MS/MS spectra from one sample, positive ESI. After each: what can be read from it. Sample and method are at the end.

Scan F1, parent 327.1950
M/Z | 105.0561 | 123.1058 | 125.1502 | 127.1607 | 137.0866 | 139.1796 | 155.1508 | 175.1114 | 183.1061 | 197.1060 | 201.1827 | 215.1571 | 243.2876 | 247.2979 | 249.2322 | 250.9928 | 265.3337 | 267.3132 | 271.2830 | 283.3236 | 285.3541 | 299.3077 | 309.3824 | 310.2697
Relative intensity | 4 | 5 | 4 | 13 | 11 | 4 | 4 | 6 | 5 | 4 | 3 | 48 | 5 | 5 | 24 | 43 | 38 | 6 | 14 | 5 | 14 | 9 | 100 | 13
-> Ion formula C21H27O3+; adduct and structure open. This scan alone may not settle the call. Observed at 1860 s.

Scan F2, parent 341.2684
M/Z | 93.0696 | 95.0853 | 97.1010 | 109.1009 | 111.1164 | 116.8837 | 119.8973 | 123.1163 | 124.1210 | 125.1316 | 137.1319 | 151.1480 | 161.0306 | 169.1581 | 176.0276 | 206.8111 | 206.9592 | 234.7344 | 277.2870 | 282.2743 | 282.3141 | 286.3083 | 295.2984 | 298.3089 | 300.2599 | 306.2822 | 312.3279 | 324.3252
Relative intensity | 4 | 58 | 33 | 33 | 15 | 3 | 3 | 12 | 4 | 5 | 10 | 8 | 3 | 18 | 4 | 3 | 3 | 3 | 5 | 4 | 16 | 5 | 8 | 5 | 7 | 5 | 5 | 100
assignment | - | C7H11+ | C7H13+ | C8H13+ | C8H15+ | - | - | C9H15+ | - | C9H17+ | C10H17+ | C11H19+ | - | C11H21O+ | - | - | - | - | - | - | - | - | - | - | - | - | - | -
-> Tentative composition C20H37O4+. This ion alone may not settle the call. (p = 0.75). Observed at 1816 s.

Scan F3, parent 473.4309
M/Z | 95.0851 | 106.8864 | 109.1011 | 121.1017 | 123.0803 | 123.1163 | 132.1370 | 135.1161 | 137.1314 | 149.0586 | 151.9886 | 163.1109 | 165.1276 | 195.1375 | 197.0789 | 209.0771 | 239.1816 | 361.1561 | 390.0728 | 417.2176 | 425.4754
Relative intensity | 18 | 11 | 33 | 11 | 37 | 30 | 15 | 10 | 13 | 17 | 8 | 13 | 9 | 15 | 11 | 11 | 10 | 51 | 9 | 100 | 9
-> Fragments with one fitting formula: 165.1276 C11H17O+, 135.1161 C10H15+, 132.1370 C7H18NO+, 123.1163 C9H15+, 121.1017 C9H13+, 109.1011 C8H13+, 95.0851 C7H11+. No confident formula. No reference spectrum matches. Observed at 1824 s.

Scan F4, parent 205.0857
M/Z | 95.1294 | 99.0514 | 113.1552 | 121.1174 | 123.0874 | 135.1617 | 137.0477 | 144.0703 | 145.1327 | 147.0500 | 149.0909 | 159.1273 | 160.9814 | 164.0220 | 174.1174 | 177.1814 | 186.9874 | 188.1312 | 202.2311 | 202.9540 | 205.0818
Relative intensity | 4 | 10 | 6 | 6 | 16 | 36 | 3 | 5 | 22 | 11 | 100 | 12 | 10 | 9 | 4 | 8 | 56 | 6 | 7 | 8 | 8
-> Ion formula C12H13O3+; adduct and structure open. This scan alone may not settle the call. Some main peaks are unassigned, so the spectrum may be mixed. Observed at 1903 s.

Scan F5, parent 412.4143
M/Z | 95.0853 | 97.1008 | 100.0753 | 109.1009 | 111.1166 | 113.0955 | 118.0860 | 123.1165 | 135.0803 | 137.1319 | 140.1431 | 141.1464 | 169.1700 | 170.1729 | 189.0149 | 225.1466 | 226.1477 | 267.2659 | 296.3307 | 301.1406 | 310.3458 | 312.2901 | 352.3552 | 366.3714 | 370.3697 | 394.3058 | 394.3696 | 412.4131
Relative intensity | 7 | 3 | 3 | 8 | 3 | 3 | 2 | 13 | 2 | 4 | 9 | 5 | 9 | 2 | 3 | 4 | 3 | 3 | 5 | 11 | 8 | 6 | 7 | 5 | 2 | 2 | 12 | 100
assignment | C7H11+ | C7H13+ | C5H10NO+ | C8H13+ | C8H15+ | C7H13O+ | C5H12NO2+ | C9H15+ | - | C10H17+ | C9H18N+ | - | - | - | - | - | - | C18H35O+ | C20H42N+ | - | C21H44N+ | C19H38NO2+ | C23H46NO+ | C24H48NO+ | C23H48NO2+ | - | - | C26H54NO2+ precursor
-> Tentative composition C26H54NO2+. This scan alone may not settle the call. (p = 0.77). Observed at 1903 s.

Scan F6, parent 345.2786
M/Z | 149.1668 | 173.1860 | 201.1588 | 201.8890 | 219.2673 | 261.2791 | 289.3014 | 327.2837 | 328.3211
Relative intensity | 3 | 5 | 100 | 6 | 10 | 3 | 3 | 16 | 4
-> Ion formula C23H37O2+; adduct and structure open. This scan alone may not settle the call. Observed at 1836 s.

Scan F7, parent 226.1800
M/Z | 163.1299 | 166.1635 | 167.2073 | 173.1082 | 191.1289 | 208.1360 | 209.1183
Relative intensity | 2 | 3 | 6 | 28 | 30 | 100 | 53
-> Tentative composition C13H24NO2+. This scan alone may not settle the call. Some main peaks are unassigned, so the spectrum may be mixed. Observed at 1823 s.

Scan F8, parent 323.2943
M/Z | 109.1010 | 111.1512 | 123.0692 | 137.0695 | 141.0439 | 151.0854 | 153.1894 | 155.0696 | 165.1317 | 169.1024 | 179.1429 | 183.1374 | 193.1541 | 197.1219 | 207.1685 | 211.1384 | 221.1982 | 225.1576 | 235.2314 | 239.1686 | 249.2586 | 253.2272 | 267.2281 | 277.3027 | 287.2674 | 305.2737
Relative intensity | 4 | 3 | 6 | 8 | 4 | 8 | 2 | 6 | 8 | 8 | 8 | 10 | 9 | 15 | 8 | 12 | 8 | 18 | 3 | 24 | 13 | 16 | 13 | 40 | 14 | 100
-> Ion formula C21H39O2+; adduct and structure open. This scan alone may not settle the call. Some main peaks are unassigned, so the spectrum may be mixed. Observed at 1816 s.

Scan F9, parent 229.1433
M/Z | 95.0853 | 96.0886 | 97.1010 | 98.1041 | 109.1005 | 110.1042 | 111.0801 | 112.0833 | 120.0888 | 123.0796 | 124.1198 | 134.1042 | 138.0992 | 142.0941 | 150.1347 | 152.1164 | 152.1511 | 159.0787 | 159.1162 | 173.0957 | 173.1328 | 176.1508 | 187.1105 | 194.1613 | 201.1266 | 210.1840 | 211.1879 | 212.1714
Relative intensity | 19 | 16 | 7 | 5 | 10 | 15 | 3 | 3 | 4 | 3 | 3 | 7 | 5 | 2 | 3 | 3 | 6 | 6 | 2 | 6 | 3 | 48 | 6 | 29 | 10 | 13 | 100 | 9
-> Tentative composition C12H21O4+. The call may need more than this one scan. Observed at 1810 s.

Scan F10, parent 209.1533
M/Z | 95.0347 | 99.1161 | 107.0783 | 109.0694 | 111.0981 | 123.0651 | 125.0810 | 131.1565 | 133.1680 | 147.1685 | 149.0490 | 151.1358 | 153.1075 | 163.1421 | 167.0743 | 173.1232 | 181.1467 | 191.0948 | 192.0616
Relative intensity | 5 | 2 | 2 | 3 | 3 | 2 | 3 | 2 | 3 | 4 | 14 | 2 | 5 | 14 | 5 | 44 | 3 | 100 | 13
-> Ion formula C13H21O2+; adduct and structure open. This scan alone may not settle the call. Some main peaks are unassigned, so the spectrum may be mixed. Observed at 1829 s.

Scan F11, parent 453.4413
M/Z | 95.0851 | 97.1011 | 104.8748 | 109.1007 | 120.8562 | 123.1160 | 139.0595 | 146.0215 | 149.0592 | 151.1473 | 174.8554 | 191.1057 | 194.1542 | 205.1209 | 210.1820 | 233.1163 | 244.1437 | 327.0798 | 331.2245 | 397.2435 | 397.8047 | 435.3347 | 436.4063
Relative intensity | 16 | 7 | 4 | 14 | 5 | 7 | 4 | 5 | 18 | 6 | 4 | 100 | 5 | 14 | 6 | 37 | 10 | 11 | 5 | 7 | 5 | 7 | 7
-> Fragments with one fitting formula: 151.1473 C11H19+, 123.1160 C9H15+, 109.1007 C8H13+, 97.1011 C7H13+, 95.0851 C7H11+. No confident formula. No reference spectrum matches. Observed at 1897 s.

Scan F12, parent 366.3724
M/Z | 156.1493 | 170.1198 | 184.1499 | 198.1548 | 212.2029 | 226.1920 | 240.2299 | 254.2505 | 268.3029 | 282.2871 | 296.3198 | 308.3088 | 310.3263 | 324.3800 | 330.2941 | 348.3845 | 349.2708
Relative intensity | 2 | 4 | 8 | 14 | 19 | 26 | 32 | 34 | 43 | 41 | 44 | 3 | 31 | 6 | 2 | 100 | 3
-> Ion formula C24H48NO+; adduct and structure open. This scan alone may not settle the call. Some main peaks are unassigned, so the spectrum may be mixed. Observed at 1843 s.

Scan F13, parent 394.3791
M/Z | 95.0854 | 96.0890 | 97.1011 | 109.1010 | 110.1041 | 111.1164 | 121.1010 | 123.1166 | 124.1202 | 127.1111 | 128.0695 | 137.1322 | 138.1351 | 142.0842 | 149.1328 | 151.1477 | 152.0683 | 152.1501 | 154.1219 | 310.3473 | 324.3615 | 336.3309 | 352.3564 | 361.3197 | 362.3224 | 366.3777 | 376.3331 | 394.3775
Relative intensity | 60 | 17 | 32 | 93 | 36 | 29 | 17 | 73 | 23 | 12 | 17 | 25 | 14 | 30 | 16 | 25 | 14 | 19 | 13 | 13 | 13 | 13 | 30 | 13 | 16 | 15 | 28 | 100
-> Fragments with one fitting formula: 151.1477 C11H19+, 149.1328 C11H17+, 137.1322 C10H17+, 123.1166 C9H15+, 121.1010 C9H13+, 111.1164 C8H15+, 109.1010 C8H13+, 97.1011 C7H13+, 95.0854 C7H11+. Formula candidates: C24H48N3O+ (57% of fragment height). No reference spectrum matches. Observed at 1910 s.

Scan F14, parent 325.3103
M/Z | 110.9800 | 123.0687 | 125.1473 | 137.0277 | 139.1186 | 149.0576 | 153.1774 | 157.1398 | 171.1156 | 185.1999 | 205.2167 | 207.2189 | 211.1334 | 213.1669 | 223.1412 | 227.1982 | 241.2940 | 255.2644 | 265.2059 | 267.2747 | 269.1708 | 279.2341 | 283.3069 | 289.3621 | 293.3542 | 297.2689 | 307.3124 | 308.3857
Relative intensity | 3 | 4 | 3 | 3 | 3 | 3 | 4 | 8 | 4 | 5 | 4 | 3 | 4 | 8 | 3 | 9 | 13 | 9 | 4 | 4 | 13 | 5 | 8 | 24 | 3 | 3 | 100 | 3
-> Ion formula C21H41O2+; adduct and structure open. This scan alone may not settle the call. Some main peaks are unassigned, so the spectrum may be mixed. Observed at 1914 s.

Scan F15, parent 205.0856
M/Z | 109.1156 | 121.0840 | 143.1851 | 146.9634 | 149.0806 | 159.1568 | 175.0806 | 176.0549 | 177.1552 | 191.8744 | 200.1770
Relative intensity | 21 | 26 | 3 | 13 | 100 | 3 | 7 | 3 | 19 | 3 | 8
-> Ion formula C12H13O3+; adduct and structure open. This scan alone may not settle the call. Some main peaks are unassigned, so the spectrum may be mixed. Observed at 1841 s.

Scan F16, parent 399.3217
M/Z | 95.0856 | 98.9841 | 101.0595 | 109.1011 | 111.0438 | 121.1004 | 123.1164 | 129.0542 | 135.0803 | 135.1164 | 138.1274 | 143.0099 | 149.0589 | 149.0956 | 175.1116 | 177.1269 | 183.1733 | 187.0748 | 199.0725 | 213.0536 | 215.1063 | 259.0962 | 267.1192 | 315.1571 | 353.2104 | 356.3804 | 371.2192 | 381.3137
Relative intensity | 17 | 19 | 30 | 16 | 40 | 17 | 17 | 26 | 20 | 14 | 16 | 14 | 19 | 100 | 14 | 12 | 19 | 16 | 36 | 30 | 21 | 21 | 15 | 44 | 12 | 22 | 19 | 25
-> Fragments with one fitting formula: 138.1274 C9H16N+, 135.1164 C10H15+, 123.1164 C9H15+, 121.1004 C9H13+, 109.1011 C8H13+, 95.0856 C7H11+. No confident formula. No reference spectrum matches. Observed at 1818 s.

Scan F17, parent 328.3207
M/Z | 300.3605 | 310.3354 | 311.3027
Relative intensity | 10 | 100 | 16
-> Ion formula C20H42NO2+; adduct and structure open. Some main peaks are unassigned, so the spectrum may be mixed. Observed at 1824 s.

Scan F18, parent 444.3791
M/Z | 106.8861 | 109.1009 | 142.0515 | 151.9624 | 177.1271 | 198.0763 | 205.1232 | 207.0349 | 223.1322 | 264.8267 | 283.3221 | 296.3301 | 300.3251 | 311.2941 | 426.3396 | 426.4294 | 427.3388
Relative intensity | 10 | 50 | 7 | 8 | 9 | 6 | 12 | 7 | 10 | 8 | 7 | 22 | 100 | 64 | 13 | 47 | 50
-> Formula candidates: C24H50N3O4+ (71% of fragment height). The first would be C24H49N3O4 as [M+H]+. Assuming C24H50N3O4+: peaks explained: 311.2941 C20H39O2+, 300.3251 C19H42NO+, 296.3301 C20H42N+, 223.1322 C13H19O3+, 205.1232 C13H17O2+, 198.0763 C9H12NO4+, 177.1271 C12H17O+, 109.1009 C8H13+. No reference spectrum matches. Observed at 1856 s.

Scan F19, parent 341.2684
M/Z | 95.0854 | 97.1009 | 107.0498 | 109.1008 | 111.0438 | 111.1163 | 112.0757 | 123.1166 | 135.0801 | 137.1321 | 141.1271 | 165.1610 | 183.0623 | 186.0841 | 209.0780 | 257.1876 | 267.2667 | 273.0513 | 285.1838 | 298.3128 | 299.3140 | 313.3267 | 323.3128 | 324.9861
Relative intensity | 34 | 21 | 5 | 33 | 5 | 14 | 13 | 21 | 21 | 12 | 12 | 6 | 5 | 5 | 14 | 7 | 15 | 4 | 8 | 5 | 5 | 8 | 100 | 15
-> Losses from the precursor: C2H2O3 to 267.2667. Fragments with one fitting formula: 137.1321 C10H17+, 123.1166 C9H15+, 111.1163 C8H15+, 109.1008 C8H13+, 97.1009 C7H13+, 95.0854 C7H11+. No confident formula. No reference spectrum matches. Observed at 1847 s.

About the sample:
Organism or sample type: Homo sapiens
MS platform: LTQ Orbitrap Velos
Preparation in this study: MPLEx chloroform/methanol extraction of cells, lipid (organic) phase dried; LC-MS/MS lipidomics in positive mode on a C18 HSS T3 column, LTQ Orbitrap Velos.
Time: 36 h
Method: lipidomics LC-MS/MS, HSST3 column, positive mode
Treatment: mock infection (control)
Material: primary lung fibroblasts
Title: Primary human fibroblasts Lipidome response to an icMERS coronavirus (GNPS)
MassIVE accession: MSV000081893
